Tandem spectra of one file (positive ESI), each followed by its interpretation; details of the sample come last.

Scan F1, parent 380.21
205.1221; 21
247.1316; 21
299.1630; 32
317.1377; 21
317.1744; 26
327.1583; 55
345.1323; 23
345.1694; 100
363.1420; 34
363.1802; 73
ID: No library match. No formula scored well. Elutes at 6.4 min.

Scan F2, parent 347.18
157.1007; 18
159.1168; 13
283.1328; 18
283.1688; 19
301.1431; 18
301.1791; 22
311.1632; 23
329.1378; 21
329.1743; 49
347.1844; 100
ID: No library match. No formula scored well. Low-mass fragments fit 159.1168 C12H15+, 157.1007 C12H13+. Elutes at 6.5 min.

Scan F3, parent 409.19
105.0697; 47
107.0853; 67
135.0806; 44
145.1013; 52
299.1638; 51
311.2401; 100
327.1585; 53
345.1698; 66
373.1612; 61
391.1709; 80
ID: Probably not a sample metabolite as such: calcium adduct ion, CaC17H36NO5Cl+. This scan alone may not settle the call. (p = 0.74). Elutes at 6.5 min.
